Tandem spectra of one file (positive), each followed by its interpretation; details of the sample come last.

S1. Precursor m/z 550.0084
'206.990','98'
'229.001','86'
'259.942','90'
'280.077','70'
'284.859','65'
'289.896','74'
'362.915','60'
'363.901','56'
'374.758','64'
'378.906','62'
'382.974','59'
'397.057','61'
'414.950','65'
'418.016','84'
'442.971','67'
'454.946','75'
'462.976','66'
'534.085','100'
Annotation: Likely inorganic or metal-containing ion. Confidence 0.65. Retention 754 s.

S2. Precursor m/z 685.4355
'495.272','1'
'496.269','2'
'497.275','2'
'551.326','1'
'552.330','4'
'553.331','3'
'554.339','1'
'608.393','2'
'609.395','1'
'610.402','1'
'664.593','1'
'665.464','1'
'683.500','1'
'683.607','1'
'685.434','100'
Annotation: Tentative composition C42H63NaO4P+. This ion alone may not settle the call. Retention 680 s.

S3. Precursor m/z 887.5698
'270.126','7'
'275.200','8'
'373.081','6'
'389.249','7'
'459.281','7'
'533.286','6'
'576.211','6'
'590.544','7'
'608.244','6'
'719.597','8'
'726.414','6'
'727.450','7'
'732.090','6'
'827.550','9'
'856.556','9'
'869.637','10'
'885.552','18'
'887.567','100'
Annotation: Tentative composition C55H75N4O6+. A better scan would help confirm this. Retention 716 s.

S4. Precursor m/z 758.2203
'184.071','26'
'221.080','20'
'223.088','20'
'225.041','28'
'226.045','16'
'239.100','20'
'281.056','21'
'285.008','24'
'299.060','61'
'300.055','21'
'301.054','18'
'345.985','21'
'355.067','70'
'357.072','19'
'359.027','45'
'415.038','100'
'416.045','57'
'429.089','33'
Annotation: Likely siloxane background ion. A better scan would help confirm this. Confidence 0.93. Retention 666 s.

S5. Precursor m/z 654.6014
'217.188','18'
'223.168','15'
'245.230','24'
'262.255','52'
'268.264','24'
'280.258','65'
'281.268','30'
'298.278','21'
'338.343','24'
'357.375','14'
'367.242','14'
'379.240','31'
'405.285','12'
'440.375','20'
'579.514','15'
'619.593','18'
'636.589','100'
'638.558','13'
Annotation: Tentatively the lipid Cer 40:1;O4 (C40H79NO5, [M+H]+). Retention 705 s.

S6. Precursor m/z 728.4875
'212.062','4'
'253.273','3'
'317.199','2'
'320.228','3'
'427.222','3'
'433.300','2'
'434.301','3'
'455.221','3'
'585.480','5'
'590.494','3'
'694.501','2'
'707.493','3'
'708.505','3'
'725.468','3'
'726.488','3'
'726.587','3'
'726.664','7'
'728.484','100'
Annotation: Losses from the precursor: H2S to 694.501. Formula: undetermined. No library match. Retention 672 s.

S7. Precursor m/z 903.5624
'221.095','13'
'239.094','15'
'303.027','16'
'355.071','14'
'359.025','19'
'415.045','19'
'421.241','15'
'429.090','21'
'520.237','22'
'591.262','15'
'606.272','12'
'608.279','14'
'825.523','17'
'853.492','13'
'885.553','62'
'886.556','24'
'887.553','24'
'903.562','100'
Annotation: Composition C55H75N4O7+; not identified further. A better scan would help confirm this. Confidence 0.97. Retention 708 s.
Peak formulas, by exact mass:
  221.095 C16H13O+
  239.094 C15H13NO2+•
  355.071 C21H11N2O4+
  421.241 C30H31NO+•
  520.237 C33H32N2O4+•
  591.262 C35H35N4O5+
  606.272 C37H38N2O6+•
  608.279 C38H40O7+•
  825.523 C54H69N2O5+ loss of CH6N2O2
  885.553 C55H73N4O6+ loss of H2O
  903.562 C55H75N4O7+ precursor

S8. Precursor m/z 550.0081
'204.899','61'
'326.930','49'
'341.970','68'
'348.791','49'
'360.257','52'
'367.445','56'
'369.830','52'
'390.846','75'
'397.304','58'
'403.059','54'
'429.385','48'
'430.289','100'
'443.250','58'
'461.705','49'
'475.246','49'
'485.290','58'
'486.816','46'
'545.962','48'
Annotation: Likely inorganic or metal-containing ion. Confidence 0.65. Retention 741 s.

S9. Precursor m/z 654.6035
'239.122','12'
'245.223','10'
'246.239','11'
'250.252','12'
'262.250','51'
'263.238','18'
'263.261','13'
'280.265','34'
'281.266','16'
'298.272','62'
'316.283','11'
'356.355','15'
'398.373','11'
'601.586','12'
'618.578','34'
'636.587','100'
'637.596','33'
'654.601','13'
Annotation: Tentative composition C40H80NO5+. A better scan would help confirm this. Retention 708 s.

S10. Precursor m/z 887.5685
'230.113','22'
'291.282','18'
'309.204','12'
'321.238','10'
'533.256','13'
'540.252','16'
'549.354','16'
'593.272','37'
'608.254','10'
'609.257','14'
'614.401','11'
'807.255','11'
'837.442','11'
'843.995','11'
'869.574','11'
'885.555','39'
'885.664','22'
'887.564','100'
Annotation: Tentative composition C55H75N4O6+. A better scan would help confirm this. Retention 713 s.

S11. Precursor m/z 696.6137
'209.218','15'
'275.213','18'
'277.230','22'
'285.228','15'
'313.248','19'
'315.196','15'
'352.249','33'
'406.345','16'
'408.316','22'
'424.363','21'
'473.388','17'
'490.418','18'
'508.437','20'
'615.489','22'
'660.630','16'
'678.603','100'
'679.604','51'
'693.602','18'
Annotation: Composition C42H82NO6+; not identified further. Retention 699 s.

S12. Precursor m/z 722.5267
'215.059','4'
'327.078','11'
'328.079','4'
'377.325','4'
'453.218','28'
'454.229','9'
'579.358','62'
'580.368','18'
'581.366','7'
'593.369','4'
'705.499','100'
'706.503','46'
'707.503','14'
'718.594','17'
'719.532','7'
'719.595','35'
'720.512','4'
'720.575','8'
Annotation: Losses from the precursor: NH3 to 705.499. Candidate ion formulas, none certain: C47H68N3O3+ (56% of fragment height). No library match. Retention 704 s.

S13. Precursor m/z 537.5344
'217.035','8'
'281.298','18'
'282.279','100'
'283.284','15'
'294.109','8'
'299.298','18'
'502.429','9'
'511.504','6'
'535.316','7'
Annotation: Tentatively N-[2-(hexadecanoylamino)ethyl]hexadecanamide, CCCCCCCCCCCCCCCC(=O)NCCNC(=O)CCCCCCCCCCCCCCC or a related isomer (C34H68N2O2, [M+H]+). Likely class: Fatty Acyls. A better scan would help confirm this. Confidence 0.53. Retention 686 s.
Peak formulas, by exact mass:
  282.279 C18H36NO+
Candidates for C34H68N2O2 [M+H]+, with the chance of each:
  53% N-[2-(hexadecanoylamino)ethyl]hexadecanamide, CCCCCCCCCCCCCCCC(=O)NCCNC(=O)CCCCCCCCCCCCCCC
  47% other

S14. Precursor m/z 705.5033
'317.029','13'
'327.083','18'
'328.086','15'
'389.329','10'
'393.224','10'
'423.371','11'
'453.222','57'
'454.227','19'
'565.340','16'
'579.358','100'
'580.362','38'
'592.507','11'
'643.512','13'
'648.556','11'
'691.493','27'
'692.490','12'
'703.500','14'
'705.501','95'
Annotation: Tentative composition C45H70O4P+. A better scan would help confirm this. Retention 664 s.

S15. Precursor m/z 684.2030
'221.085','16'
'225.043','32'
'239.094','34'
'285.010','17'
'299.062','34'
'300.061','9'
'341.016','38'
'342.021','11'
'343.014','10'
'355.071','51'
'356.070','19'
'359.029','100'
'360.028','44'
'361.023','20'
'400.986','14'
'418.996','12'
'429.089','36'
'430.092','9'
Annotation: Likely siloxane background ion. Confidence 0.95. Retention 708 s.

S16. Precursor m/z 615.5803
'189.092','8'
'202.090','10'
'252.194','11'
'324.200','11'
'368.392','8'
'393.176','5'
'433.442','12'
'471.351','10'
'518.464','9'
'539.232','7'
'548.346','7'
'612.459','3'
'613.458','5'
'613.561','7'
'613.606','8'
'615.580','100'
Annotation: Composition C38H76N2NaO2+; not identified further. This ion alone may not settle the call. Retention 693 s.

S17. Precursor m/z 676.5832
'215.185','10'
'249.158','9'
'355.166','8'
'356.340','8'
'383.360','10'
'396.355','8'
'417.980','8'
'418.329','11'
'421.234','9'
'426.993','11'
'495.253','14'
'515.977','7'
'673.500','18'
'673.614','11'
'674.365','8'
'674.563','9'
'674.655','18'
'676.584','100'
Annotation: Tentative composition C40H79NNaO5+. This ion alone may not settle the call. Retention 707 s.

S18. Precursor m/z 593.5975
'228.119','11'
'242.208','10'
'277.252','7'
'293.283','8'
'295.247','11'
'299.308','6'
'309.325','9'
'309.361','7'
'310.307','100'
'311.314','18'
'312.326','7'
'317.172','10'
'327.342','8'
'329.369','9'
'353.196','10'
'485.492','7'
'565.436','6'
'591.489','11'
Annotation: Tentative composition C38H77N2O2+. Some main peaks are unassigned, so the spectrum may be mixed. Retention 693 s.

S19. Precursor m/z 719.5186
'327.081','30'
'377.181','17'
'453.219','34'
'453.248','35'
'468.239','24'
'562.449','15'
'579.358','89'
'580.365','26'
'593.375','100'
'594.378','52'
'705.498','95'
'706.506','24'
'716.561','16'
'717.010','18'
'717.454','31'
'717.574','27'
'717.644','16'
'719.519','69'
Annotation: Tentative composition C39H76O9P+. A better scan would help confirm this. Some main peaks are unassigned, so the spectrum may be mixed. Retention 711 s.

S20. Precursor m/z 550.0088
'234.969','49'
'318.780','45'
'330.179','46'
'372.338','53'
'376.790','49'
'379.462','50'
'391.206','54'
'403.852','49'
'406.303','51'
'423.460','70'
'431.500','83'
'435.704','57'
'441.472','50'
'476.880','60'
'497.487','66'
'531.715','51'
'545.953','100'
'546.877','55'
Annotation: Likely inorganic or metal-containing ion. Confidence 0.65. Retention 739 s.

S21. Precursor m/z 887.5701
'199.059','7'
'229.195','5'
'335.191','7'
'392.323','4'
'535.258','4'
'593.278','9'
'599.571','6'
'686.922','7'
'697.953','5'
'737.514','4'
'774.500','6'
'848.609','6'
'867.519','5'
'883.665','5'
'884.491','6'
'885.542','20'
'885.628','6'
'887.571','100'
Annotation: Tentative composition C55H75N4O6+. A better scan would help confirm this. Retention 717 s.

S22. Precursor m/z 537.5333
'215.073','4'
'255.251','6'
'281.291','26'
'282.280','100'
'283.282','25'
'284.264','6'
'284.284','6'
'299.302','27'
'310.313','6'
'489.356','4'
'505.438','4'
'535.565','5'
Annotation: Likely formula C34H68N2O2 ([M+H]+, ion C34H69N2O2+). A better scan would help confirm this. Confidence 0.91. Retention 681 s.
Peak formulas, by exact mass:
  282.280 C18H36NO+
Candidates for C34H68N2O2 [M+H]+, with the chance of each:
  45% N-[2-(hexadecanoylamino)ethyl]hexadecanamide, CCCCCCCCCCCCCCCC(=O)NCCNC(=O)CCCCCCCCCCCCCCC
  55% other

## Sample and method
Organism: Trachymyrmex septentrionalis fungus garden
Instrument: maXis
Sample metadata: material: fungus garden; method: C18 reversed phase, ESI, maXis Q-TOF; extract: dichloromethane/methanol
Title: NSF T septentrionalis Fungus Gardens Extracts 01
